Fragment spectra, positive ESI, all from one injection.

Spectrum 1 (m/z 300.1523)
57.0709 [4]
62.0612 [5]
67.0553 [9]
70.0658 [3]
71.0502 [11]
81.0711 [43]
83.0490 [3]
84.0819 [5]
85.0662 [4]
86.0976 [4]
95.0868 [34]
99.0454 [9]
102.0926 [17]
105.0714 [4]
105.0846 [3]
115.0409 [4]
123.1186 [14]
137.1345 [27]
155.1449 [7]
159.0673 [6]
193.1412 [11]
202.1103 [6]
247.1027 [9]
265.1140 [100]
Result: Losses from the precursor: H2O + NH3 to 265.1140. Fragments with one fitting formula: 81.0711 C6H9+, 71.0502 C4H7O+, 67.0553 C5H7+. Formula: undetermined. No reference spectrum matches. Retention 228 s.

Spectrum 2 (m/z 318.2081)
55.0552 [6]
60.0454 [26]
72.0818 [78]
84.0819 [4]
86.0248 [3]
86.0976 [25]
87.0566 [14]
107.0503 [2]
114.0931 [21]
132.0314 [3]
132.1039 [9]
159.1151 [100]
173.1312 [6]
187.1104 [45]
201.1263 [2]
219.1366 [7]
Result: Fragments with one fitting formula: 86.0976 C5H12N+, 72.0818 C4H10N+, 60.0454 C2H6NO+, 55.0552 C4H7+. Often a marker: 86.0976 (leucine or isoleucine immonium); isomers are possible. Formula: undetermined. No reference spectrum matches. Retention 228 s.

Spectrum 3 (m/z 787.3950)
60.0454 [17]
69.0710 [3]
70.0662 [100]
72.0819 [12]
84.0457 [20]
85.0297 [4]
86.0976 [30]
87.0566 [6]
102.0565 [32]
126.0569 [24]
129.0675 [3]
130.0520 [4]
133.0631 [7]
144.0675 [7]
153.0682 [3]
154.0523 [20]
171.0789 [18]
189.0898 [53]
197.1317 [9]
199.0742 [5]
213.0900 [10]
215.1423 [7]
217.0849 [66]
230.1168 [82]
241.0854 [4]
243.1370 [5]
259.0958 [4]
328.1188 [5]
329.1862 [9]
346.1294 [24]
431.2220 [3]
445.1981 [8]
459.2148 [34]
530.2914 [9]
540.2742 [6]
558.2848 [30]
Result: Fragments with one fitting formula: 86.0976 C5H12N+, 72.0819 C4H10N+, 70.0662 C4H8N+, 60.0454 C2H6NO+. Often a marker: 86.0976 (leucine or isoleucine immonium), 70.0662 (proline immonium); isomers are possible. Formula: undetermined. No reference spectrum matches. Retention 225 s.

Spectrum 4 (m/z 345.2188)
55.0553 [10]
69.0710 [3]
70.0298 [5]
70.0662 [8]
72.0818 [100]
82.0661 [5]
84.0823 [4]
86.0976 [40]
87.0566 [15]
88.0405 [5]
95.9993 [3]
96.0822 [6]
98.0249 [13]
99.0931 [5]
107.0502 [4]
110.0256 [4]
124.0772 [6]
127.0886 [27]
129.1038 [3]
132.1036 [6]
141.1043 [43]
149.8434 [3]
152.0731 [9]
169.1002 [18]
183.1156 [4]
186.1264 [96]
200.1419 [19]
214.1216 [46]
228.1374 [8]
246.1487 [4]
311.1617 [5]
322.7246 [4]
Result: C20H29N2O3+; most likely C20H28N2O3 as [M+H]+. No structure assigned. This scan alone may not settle the call. Retention 223 s.
Peaks: 55.0553: C4H7+; 70.0298: C3H4NO+; 70.0662: C4H8N+; 72.0818: C4H10N+; 82.0661: C5H8N+; 86.0976: C5H12N+; 88.0405: C3H6NO2+; 107.0502: C7H7O+; 169.1002: C13H13+ loss of C7H16N2O3; 214.1216: C14H16NO+ loss of C6H13NO2; 228.1374: C15H18NO+ loss of C5H11NO2; 246.1487: C15H20NO2+ loss of C5H9NO

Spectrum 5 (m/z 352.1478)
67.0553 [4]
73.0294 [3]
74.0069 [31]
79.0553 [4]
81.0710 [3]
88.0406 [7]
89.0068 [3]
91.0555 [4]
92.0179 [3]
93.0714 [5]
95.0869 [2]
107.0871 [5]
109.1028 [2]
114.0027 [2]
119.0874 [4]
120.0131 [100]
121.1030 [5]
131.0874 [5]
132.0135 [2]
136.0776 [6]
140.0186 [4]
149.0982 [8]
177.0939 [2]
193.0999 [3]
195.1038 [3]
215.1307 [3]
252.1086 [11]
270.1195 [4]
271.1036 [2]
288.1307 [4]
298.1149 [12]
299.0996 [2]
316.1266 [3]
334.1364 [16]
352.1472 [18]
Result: Tentative composition C17H20F2N3O3+. This scan alone may not settle the call. Retention 229 s.
Peaks: 67.0553: C5H7+; 91.0555: C4H8FO+; 93.0714: C4H10FO+; 107.0871: C5H12FO+; 119.0874: C6H12FO+; 121.1030: C6H14FO+; 131.0874: C7H12FO+; 136.0776: C5H11FNO2+; 149.0982: C7H14FO2+; 252.1086: C13H14F2N2O+•; 298.1149: C17H14F2N3+ loss of 3 H2O; 334.1364: C17H18F2N3O2+ loss of H2O; 352.1472: C17H20F2N3O3+ (precursor)

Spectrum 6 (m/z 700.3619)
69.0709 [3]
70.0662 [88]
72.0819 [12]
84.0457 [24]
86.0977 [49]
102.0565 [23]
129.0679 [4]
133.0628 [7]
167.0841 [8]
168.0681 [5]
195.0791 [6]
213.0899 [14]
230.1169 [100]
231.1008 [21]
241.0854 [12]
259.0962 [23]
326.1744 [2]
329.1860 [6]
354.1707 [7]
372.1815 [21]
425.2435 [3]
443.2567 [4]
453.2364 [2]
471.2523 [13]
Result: Fragments with one fitting formula: 72.0819 C4H10N+, 70.0662 C4H8N+. Often a marker: 70.0662 (proline immonium); isomers are possible. Formula: undetermined. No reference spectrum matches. Retention 223 s.

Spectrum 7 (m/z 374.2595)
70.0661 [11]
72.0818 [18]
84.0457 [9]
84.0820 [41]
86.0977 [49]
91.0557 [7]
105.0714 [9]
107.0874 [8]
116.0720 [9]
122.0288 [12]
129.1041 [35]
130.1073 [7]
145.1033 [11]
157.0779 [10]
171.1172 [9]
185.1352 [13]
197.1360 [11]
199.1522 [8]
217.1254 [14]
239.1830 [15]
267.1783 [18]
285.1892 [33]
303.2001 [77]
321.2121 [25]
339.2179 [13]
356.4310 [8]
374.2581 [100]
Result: Fragments with one fitting formula: 171.1172 C13H15+, 72.0818 C4H10N+, 70.0661 C4H8N+. Formula: undetermined. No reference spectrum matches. Retention 222 s.

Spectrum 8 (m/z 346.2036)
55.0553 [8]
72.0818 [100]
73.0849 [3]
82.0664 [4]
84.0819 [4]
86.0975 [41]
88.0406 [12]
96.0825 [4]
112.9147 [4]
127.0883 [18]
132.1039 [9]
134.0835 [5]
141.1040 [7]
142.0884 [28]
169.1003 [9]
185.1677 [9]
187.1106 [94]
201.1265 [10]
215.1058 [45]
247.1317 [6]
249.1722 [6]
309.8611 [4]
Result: Fragments with one fitting formula: 86.0975 C5H12N+, 72.0818 C4H10N+, 55.0553 C4H7+. Often a marker: 86.0975 (leucine or isoleucine immonium); isomers are possible. Candidate ion formulas, none certain: C20H28NO4+ 0.26. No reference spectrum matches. Retention 229 s.

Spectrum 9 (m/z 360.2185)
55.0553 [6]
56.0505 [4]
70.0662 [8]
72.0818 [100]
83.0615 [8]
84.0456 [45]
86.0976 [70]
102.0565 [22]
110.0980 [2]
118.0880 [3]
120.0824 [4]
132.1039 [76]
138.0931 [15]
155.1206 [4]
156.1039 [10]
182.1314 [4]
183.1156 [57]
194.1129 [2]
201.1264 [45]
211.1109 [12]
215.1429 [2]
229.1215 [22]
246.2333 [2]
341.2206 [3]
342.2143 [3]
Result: Tentative composition C21H30NO4+. This spectrum alone may not be enough to confirm it. Retention 224 s.
Peaks: 55.0553: C4H7+; 56.0505: C3H6N+; 70.0662: C4H8N+; 72.0818: C4H10N+; 84.0456: C4H6NO+; 86.0976: C5H12N+; 201.1264: C14H17O+ loss of C7H13NO3; 211.1109: C15H15O+ loss of C6H15NO3; 229.1215: C15H17O2+ loss of C6H13NO2

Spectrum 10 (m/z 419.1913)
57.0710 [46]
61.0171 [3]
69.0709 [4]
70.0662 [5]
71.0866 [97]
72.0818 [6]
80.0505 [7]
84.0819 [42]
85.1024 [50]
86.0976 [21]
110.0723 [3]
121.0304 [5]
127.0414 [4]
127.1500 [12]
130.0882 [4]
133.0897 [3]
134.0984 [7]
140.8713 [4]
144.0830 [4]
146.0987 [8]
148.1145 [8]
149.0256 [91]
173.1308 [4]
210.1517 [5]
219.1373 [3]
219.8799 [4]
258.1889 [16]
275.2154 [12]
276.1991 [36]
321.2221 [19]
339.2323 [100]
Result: Losses from the precursor: SO3 to 339.2323. Fragments with one fitting formula: 86.0976 C5H12N+, 85.1024 C6H13+, 84.0819 C5H10N+, 80.0505 C5H6N+, 72.0818 C4H10N+, 71.0866 C5H11+, 57.0710 C4H9+. Often a marker: 86.0976 (leucine or isoleucine immonium), 84.0819 (lysine or pipecolate immonium); isomers are possible. Formula: undetermined. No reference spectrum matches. Retention 223 s.

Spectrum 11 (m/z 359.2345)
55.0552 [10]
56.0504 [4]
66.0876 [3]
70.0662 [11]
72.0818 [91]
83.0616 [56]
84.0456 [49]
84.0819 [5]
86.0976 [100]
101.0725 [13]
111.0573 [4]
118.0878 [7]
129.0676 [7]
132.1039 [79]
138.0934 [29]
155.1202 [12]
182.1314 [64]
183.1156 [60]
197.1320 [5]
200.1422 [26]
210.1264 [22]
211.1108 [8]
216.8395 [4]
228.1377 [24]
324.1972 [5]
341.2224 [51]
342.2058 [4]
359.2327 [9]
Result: Losses from the precursor: H2O to 341.2224. Fragments with one fitting formula: 86.0976 C5H12N+, 84.0456 C4H6NO+, 83.0616 C4H7N2+, 72.0818 C4H10N+, 70.0662 C4H8N+, 55.0552 C4H7+. Often a marker: 86.0976 (leucine or isoleucine immonium), 84.0456 (glutamate or glutamine fragment); isomers are possible. Formula: undetermined. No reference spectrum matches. Retention 221 s.

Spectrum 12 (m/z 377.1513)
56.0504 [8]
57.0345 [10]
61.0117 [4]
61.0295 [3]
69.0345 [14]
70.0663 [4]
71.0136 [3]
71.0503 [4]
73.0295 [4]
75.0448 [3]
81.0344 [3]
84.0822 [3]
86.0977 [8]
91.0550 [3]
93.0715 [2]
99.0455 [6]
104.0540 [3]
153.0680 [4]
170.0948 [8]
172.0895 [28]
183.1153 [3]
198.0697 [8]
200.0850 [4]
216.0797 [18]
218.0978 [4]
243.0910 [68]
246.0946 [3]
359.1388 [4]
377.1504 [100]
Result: Candidate ion formulas, none certain: C19H22FN2O5+ 0.54. Top candidate: [M+H]+ of C19H21FN2O5. Under C19H22FN2O5+: assigned ions: 359.1388 C19H20FN2O4+, 243.0910 C17H11N2+, 153.0680 C4H10FN2O3+, 86.0977 C5H12N+, 75.0448 C3H7O2+, 73.0295 C3H5O2+, 71.0503 C4H7O+, 71.0136 C3H3O2+, 70.0663 C4H8N+, 69.0345 C4H5O+, 61.0295 C2H5O2+, 57.0345 C3H5O+, 56.0504 C3H6N+. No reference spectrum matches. Retention 229 s.

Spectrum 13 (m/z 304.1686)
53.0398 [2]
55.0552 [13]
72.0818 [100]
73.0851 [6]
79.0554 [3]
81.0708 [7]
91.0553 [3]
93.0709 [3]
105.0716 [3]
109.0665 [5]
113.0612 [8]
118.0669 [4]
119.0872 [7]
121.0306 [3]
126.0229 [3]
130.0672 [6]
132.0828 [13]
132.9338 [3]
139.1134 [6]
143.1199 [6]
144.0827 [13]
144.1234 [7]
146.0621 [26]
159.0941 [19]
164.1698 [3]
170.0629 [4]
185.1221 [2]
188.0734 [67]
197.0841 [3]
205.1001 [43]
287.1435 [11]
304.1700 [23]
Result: Tentative composition C16H22N3O3+. This scan alone may not settle the call. Some main peaks are unassigned, so the spectrum may be mixed. Retention 228 s.

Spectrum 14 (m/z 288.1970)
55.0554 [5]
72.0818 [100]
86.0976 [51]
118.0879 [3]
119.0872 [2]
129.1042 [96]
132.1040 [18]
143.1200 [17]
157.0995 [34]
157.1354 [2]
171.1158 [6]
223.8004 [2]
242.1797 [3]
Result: Fragments with one fitting formula: 86.0976 C5H12N+, 72.0818 C4H10N+. Often a marker: 86.0976 (leucine or isoleucine immonium); isomers are possible. Formula: undetermined. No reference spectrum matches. Retention 225 s.

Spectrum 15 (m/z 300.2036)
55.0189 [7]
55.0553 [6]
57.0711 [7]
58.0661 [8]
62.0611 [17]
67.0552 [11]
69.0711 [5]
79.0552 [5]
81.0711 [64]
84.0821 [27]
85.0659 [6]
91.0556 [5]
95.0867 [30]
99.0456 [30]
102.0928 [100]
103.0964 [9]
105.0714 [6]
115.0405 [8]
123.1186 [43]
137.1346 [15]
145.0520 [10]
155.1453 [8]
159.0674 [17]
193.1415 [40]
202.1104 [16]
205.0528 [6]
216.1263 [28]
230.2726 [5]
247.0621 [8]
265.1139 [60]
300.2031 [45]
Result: Tentative composition C12H30NO7+. This spectrum alone may not be enough to confirm it. Retention 230 s.

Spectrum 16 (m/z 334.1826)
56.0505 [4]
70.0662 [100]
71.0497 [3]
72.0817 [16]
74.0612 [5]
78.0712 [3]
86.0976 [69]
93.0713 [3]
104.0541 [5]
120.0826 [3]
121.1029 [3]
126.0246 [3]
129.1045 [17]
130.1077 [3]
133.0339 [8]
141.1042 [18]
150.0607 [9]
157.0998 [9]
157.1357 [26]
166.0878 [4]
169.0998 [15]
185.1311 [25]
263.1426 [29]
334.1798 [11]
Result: C14H28N3O4S+; most likely C14H27N3O4S as [M+H]+. No structure assigned. This scan alone may not settle the call. Retention 227 s.
Candidates for C14H27N3O4S [M+H]+, with the chance of each: Ala-Ile-Met, CCC(C)C(NC(=O)C(C)N)C(=O)NC(CCSC)C(=O)O: 0.26; Ala-Leu-Met, CSCCC(NC(=O)C(CC(C)C)NC(=O)C(C)N)C(=O)O: 0.07; none of these: 0.67
Peaks: 56.0505: C3H6N+; 70.0662: C4H8N+; 72.0817: C4H10N+; 74.0612: C3H8NO+; 86.0976: C5H12N+; 263.1426: C11H23N2O3S+ loss of C3H5NO; 334.1798: C14H28N3O4S+ (precursor)

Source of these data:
Organism: Mus musculus
MS platform: Q Exactive
Study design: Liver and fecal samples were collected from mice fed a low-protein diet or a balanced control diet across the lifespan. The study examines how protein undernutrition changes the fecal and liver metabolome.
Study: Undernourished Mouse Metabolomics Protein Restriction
